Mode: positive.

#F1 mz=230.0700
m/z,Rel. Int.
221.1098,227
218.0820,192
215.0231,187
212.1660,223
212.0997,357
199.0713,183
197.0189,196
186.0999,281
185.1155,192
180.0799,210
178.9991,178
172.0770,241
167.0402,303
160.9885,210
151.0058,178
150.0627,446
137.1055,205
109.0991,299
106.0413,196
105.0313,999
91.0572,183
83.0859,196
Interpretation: Low-mass fragments fit 83.0859 C6H11+. Formula: undetermined. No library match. Retention 3.2 min.

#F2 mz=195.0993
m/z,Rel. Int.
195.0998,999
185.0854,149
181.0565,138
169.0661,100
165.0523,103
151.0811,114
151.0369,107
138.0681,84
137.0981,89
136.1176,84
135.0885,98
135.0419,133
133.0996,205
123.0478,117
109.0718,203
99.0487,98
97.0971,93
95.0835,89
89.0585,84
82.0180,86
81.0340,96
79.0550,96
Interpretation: Ion formula probably C9H16NaO3+. A better scan would help confirm this. Retention 3.2 min.

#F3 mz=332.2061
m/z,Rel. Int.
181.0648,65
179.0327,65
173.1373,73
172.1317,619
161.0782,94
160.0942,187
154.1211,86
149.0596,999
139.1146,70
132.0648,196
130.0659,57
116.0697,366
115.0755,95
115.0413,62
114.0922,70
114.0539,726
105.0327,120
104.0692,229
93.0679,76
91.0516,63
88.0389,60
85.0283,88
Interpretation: Low-mass fragments fit 115.0755 C6H11O2+, 88.0389 C3H6NO2+, 85.0283 C4H5O2+. Formula: undetermined. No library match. Retention 3.2 min.

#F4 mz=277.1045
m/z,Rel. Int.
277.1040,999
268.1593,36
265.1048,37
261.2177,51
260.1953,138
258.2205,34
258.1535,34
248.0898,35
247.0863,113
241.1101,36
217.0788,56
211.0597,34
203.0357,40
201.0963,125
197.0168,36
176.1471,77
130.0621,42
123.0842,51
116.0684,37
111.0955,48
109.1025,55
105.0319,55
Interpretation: Formula: undetermined. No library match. Retention 3.2 min.

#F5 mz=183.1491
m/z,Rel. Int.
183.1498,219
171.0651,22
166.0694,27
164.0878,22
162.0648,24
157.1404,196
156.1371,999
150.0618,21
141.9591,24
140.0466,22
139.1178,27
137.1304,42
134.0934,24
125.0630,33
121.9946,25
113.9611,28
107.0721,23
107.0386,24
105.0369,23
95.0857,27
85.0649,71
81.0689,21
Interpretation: Likely formula C10H18N2O ([M+H]+, ion C10H19N2O+). A better scan would help confirm this. Retention 3.2 min.
Peaks: 85.0649 C5H9O+ (C5H10N2 lost) | 156.1371 C9H18NO+ (HCN lost) | 183.1498 C10H19N2O+ precursor

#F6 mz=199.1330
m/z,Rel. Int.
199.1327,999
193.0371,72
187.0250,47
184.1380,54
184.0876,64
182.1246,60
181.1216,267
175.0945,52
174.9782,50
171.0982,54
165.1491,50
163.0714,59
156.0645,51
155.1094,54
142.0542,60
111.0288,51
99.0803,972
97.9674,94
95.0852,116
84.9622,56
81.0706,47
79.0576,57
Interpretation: Likely formula C11H18O3 ([M+H]+, ion C11H19O3+). Retention 3.2 min.
Peaks: 81.0706 C6H9+ | 95.0852 C7H11+ | 99.0803 C6H11O+ | 181.1216 C11H17O2+ (H2O lost) | 199.1327 C11H19O3+ precursor
Structure candidates for C11H18O3 [M+H]+, most likely first: 0.15 5-hydroxy-3,4-dimethyl-5-pentylfuran-2-one, CCCCCC1(O)OC(=O)C(C)=C1C | 0.06 2-ethyl-6-(4-hydroxybutyl)-2,3-dihydropyran-4-one, CCC1CC(=O)C=C(CCCCO)O1 | 0.79 none of these

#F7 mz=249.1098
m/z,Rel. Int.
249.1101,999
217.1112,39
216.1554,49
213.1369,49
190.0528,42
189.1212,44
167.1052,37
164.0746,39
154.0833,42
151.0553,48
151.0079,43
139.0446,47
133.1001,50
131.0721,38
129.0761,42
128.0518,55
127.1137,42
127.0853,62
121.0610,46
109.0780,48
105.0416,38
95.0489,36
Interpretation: Ion formula probably C12H18NaO4+. A better scan would help confirm this. Retention 3.3 min.

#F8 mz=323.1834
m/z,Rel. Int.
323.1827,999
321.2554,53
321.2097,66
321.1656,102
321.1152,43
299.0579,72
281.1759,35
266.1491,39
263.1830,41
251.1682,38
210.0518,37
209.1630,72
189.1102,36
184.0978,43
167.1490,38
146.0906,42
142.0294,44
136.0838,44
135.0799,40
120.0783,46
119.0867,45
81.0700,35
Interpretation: Low-mass fragments fit 135.0799 C9H11O+, 81.0700 C6H9+. Formula: undetermined. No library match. Retention 3.3 min.

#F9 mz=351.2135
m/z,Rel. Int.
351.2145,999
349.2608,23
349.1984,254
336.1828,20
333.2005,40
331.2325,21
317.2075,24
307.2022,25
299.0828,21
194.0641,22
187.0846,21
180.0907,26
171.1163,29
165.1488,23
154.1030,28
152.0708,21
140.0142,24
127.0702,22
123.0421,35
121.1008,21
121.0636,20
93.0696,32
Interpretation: Ion formula probably C18H32NaO5+. A better scan would help confirm this. Retention 3.3 min.

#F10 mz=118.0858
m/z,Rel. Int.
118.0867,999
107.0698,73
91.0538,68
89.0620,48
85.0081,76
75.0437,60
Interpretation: Ion formula probably C5H12NO2+. A better scan would help confirm this. Retention 3.3 min.

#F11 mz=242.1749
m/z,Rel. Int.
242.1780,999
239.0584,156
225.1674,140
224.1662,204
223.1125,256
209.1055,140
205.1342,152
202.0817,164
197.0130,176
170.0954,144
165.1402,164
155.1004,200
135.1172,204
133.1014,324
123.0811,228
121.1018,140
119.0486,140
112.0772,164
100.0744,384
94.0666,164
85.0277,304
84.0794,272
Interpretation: Low-mass fragments fit 135.1172 C10H15+. Formula: undetermined. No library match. Retention 3.3 min.

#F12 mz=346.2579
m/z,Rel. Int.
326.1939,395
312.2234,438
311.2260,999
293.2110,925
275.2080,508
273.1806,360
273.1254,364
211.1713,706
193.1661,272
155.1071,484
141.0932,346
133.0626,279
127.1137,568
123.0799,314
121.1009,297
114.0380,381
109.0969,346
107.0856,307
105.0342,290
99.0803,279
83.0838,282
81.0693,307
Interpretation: Ion formula probably C18H36NO5+. A better scan would help confirm this. Retention 3.3 min.

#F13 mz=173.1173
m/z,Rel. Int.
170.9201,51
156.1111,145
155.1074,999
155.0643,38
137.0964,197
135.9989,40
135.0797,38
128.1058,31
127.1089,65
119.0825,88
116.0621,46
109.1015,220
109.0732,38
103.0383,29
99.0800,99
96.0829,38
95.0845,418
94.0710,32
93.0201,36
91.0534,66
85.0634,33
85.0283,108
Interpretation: Likely formula C9H16O3 ([M+H]+, ion C9H17O3+). A better scan would help confirm this. Retention 3.4 min.
Peaks: 85.0283 C4H5O2+ (C5H12O lost) | 91.0534 C7H7+ (C2H10O3 lost) | 95.0845 C7H11+ (C2H6O3 lost) | 99.0800 C6H11O+ (C3H6O2 lost) | 109.1015 C8H13+ (CH2O2 + H2O lost) | 137.0964 C9H13O+ (2 H2O lost) | 155.1074 C9H15O2+ (H2O lost)
Structure candidates for C9H16O3 [M+H]+, most likely first: 0.22 Hexacyclonate, O=C(O)CC1(CO)CCCCC1 | 0.08 6-(2-hydroxybutyl)oxan-2-one, CCC(O)CC1CCCC(=O)O1 | 0.07 FA 9:1+1O, O=CCCCCCCCC(=O)O | 0.06 8-oxo-nonanoic acid, CC(=O)CCCCCCC(=O)O | 0.57 none of these

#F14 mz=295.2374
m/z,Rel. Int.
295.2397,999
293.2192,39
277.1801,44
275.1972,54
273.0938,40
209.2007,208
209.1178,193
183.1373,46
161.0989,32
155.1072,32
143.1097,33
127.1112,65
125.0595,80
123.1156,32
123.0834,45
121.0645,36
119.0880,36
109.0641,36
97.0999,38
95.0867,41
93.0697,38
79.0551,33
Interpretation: Low-mass fragments fit 127.1112 C8H15O+, 125.0595 C7H9O2+, 121.0645 C8H9O+, 93.0697 C7H9+. Formula: undetermined. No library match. Retention 3.4 min.

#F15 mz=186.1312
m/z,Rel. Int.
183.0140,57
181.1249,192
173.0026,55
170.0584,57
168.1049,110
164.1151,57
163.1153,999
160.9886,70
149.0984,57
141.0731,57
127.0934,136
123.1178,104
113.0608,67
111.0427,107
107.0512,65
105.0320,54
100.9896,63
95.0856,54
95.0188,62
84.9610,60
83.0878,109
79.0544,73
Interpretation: Low-mass fragments fit 95.0856 C7H11+. Formula: undetermined. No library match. Retention 3.4 min.

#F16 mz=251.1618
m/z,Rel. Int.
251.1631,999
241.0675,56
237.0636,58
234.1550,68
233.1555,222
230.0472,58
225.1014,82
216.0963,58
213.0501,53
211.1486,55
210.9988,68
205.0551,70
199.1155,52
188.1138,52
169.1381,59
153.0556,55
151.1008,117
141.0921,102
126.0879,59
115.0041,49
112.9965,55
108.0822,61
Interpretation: Formula: undetermined. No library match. Retention 3.4 min.

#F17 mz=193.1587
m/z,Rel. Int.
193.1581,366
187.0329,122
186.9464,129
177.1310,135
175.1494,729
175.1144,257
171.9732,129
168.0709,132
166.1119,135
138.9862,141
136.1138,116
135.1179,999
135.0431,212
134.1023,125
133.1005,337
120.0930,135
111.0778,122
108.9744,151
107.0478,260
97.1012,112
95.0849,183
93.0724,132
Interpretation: The ion is C13H21O+. Retention 3.4 min.

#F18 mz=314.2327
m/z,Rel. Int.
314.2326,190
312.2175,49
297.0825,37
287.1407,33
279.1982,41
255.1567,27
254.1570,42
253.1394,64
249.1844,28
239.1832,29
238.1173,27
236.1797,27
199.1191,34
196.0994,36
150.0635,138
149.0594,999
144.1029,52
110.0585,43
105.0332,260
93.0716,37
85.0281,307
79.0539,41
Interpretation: The ion is C17H32NO4+. A better scan would help confirm this. Retention 3.5 min.
Peaks: 79.0539 C6H7+ | 85.0281 C4H5O2+ | 105.0332 C7H5O+ | 149.0594 C9H9O2+ | 314.2326 C17H32NO4+ precursor

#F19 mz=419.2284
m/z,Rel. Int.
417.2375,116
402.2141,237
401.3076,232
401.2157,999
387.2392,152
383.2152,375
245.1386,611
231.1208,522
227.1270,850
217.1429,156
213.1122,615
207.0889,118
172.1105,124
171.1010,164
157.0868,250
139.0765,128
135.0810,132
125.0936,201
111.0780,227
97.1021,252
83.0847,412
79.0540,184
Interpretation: Ion formula probably C20H35O9+. Retention 3.5 min.
Peaks: 79.0540 C6H7+ | 83.0847 C6H11+ | 97.1021 C7H13+ | 135.0810 C9H11O+ | 171.1010 C9H15O3+ | 213.1122 C11H17O4+ | 217.1429 C11H21O4+ | 227.1270 C12H19O4+ | 245.1386 C12H21O5+ | 401.2157 C20H33O8+ (H2O lost)

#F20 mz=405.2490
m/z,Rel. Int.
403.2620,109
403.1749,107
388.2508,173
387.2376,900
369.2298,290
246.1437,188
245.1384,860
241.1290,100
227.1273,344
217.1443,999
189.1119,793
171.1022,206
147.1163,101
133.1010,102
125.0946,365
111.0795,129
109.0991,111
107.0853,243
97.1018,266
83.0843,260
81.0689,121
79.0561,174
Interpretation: Ion formula probably C20H37O8+. Another ion of the same compound would help confirm this. Retention 3.5 min.
Peaks: 81.0689 C6H9+ | 97.1018 C7H13+ | 107.0853 C8H11+ | 111.0795 C7H11O+ | 133.1010 C10H13+ | 147.1163 C11H15+ | 171.1022 C9H15O3+ | 189.1119 C9H17O4+ | 227.1273 C12H19O4+ | 245.1384 C12H21O5+ | 387.2376 C20H35O7+ (H2O lost)

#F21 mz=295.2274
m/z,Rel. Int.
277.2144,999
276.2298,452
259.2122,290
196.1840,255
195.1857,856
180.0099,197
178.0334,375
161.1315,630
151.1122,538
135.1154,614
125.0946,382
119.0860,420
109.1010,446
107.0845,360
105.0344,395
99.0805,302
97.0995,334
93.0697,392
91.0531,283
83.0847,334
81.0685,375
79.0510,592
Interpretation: Low-mass fragments fit 109.1010 C8H13+, 99.0805 C6H11O+, 93.0697 C7H9+. Formula: undetermined. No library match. Retention 3.5 min.

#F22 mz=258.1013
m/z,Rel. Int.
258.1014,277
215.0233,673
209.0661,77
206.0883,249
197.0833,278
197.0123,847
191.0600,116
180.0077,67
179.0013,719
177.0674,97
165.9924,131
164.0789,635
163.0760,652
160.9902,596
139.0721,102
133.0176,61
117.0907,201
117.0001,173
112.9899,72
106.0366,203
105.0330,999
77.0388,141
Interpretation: Low-mass fragments fit 117.0907 C6H13O2+, 77.0388 C6H5+. Formula: undetermined. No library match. Retention 3.6 min.

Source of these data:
Species: Homo sapiens
Acquired on: maXis
Sample metadata: extract: ethanol extraction; recent antibiotic use: <1 month; material: stool
Title: CMI - UVA Fecal Metabolomics 10.11.2018
Keywords: CMI, GNPS, Fecal, Metabolomics
